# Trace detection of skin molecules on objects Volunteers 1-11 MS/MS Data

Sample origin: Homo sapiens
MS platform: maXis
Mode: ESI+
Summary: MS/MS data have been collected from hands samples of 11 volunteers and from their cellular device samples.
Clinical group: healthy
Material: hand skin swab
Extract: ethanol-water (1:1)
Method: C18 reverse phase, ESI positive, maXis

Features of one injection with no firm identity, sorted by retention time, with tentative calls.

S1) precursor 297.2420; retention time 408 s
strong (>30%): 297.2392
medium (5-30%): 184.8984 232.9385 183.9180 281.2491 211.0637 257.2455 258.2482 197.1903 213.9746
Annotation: Ion formula C16H34NaO3+; adduct and structure open. Another ion of the same compound would help confirm this.

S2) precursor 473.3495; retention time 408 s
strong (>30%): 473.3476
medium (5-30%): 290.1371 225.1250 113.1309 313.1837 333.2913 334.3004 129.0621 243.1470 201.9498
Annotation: Tentative composition C24H50NaO7+. Another ion of the same compound would help confirm this. Much of the strong signal is not assigned to this ion.

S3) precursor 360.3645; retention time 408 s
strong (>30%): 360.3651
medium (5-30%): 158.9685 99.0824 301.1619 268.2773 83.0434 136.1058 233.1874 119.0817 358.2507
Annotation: Tentative composition C25H46N+. This scan alone may not settle the call. Much of the strong signal is not assigned to this ion.

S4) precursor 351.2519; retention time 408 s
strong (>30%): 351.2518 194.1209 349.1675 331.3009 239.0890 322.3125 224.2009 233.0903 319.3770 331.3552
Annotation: Tentative composition C19H36NaO4+. Another ion of the same compound would help confirm this. Much of the strong signal is not assigned to this ion.

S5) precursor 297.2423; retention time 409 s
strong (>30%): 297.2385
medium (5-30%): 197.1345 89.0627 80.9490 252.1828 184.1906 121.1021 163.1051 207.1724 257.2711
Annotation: Tentative composition C16H34NaO3+. Another ion of the same compound would help confirm this. Much of the strong signal is not assigned to this ion.

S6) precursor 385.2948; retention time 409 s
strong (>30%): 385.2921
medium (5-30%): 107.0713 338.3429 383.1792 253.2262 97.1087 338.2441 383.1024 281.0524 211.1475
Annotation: Tentative composition C20H42NaO5+. Another ion of the same compound would help confirm this.

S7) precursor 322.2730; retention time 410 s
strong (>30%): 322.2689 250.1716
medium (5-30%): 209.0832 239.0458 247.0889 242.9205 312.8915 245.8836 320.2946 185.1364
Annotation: Tentative composition C18H37NNaO2+. Another ion of the same compound would help confirm this. Much of the strong signal is not assigned to this ion.

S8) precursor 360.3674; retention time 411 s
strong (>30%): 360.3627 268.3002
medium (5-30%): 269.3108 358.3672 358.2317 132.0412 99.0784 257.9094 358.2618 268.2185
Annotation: Ion formula C25H46N+; adduct and structure open. This scan alone may not settle the call.

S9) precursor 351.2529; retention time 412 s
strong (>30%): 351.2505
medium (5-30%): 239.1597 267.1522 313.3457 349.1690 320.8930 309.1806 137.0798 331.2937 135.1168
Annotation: Tentative composition C19H36NaO4+. Another ion of the same compound would help confirm this.

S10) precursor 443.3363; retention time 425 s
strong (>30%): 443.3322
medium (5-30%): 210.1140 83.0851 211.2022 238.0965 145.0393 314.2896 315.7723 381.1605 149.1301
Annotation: Mass differences fit C5H7NO3 to 314.2896. Fragments with one fitting formula: 83.0851 C6H11+.

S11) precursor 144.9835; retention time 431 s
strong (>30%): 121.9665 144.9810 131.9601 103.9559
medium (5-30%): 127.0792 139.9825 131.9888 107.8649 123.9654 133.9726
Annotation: Reads as inorganic or metal-containing ion.

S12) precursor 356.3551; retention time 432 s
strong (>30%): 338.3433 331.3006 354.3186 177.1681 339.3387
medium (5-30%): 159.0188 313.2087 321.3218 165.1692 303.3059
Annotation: Ion formula C22H46NO2+; adduct and structure open. Much of the strong signal is not assigned to this ion.

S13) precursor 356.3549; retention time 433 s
strong (>30%): 338.3422 [C22H44NO+] 339.3463
medium (5-30%): 149.1328 [C11H17+] 221.2241 321.3146 [C22H41O+] 331.3000 156.1377 [C9H18NO+] 163.1484 [C12H19+] 302.2885 265.2566
Annotation: Likely formula C22H45NO2 ([M+H]+, ion C22H46NO2+).

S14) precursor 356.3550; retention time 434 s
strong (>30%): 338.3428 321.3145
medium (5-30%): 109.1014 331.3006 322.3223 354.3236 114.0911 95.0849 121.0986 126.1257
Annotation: Ion formula C22H46NO2+; adduct and structure open.

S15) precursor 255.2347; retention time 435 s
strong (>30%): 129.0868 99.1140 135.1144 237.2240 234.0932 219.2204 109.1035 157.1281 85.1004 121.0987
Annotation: Tentative composition C16H31O2+. Much of the strong signal is not assigned to this ion.

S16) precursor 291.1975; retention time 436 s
strong (>30%): 161.0586 [C10H9O2+] 179.0706 [C10H11O3+]
medium (5-30%): 133.0616 162.0635 179.0973 289.1616 180.0813 177.0510 137.9914 143.0436
Annotation: [M+H]+ of C18H26O3; best candidate, uncertain: Octinoxate, CCCCC(CC)COC(=O)C=Cc1ccc(OC)cc1. This scan alone may not settle the call.
Ranked candidates for C18H26O3 [M+H]+: Octinoxate, CCCCC(CC)COC(=O)C=Cc1ccc(OC)cc1 0.69; octyl 3-(4-methoxyphenyl)prop-2-enoate, CCCCCCCCOC(=O)C=Cc1ccc(OC)cc1 0.14; other 0.17

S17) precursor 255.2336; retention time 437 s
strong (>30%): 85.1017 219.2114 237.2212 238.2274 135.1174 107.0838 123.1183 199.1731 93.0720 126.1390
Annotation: Ion formula C16H31O2+; adduct and structure open. Much of the strong signal is not assigned to this ion.

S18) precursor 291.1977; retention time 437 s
strong (>30%): 161.0599 [C10H9O2+] 179.0717
medium (5-30%): 180.0794 181.1099 162.0630 92.0586 94.8696 133.0600 139.1176 221.9340
Annotation: [M+H]+ of C18H26O3; best candidate, uncertain: Octinoxate, CCCCC(CC)COC(=O)C=Cc1ccc(OC)cc1. Class: Cinnamic acids and derivatives. This scan alone may not settle the call.
Ranked candidates for C18H26O3 [M+H]+: Octinoxate, CCCCC(CC)COC(=O)C=Cc1ccc(OC)cc1 0.69; octyl 3-(4-methoxyphenyl)prop-2-enoate, CCCCCCCCOC(=O)C=Cc1ccc(OC)cc1 0.14; other 0.17

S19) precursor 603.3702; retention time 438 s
strong (>30%): 313.1773 [C18H26NaO3+] 314.1801
medium (5-30%): 285.9376 161.0665 311.2679 333.1637 311.2398 331.2002 356.2089 313.1022
Annotation: Tentative composition C36H52NaO6+.

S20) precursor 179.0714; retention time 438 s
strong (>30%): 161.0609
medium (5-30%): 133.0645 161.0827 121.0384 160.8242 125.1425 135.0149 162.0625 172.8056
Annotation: Likely formula C10H10O3 ([M+H]+, ion C10H11O3+).

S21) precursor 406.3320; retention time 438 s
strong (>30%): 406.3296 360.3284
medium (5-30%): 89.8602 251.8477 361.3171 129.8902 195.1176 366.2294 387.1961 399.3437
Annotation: Tentative composition C23H45NNaO3+. Another ion of the same compound would help confirm this.

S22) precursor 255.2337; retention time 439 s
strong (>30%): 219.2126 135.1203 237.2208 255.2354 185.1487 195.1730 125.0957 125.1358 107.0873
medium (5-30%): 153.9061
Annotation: Mass differences fit H2O to 237.2208.

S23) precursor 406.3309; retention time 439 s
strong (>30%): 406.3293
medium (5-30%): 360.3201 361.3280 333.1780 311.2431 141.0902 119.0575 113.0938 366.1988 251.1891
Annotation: Ion formula C23H45NNaO3+; adduct and structure open. Another ion of the same compound would help confirm this.

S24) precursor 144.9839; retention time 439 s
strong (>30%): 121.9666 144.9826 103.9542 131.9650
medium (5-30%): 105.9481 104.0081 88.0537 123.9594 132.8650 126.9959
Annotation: Likely iron adduct ion: FeC3H7NO2+. This scan alone may not settle the call.

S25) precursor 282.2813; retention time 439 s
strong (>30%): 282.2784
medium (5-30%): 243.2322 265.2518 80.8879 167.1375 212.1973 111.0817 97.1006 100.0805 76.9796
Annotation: Tentative composition C18H36NO+. Much of the strong signal is not assigned to this ion.

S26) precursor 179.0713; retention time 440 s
strong (>30%): 161.0591 [C10H9O2+] 133.0672
medium (5-30%): 162.0626 121.0395 137.1333 137.0611 162.0906
weak (<5%): 164.0029
Annotation: Likely formula C10H10O3 ([M+H]+, ion C10H11O3+). This scan alone may not settle the call.
Ranked candidates for C10H10O3 [M+H]+: 2-Methoxycinnamic acid, COc1ccccc1C=CC(=O)O 0.11; 4-Methoxycinnamic acid, COc1ccc(C=CC(=O)O)cc1 0.03; other 0.86

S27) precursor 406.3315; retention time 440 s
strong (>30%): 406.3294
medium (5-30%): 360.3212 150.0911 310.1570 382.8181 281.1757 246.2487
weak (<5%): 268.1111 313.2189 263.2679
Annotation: Ion formula C23H45NNaO3+; adduct and structure open. Another ion of the same compound would help confirm this.

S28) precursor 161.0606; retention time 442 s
strong (>30%): 161.0592 [C10H9O2+ precursor] 133.0639 [C9H9O+]
medium (5-30%): 91.0557 118.0400 103.0531 [C8H7+] 133.0854 90.0470 [C7H6+•]
Annotation: Likely formula C10H10O3 ([M+H-H2O]+, ion C10H9O2+).
Ranked candidates for C10H10O3 [M+H-H2O]+: 3-Methoxycinnamic acid, COc1cccc(C=CC(=O)O)c1 0.10; other 0.90

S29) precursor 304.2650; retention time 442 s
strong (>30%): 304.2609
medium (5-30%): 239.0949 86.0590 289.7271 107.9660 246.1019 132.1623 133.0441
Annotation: Tentative composition C18H35NNaO+. Another ion of the same compound would help confirm this.

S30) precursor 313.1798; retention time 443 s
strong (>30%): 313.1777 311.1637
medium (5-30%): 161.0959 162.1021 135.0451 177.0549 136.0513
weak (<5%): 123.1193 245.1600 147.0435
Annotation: Ion formula C18H26NaO3+; adduct and structure open. Another ion of the same compound would help confirm this.
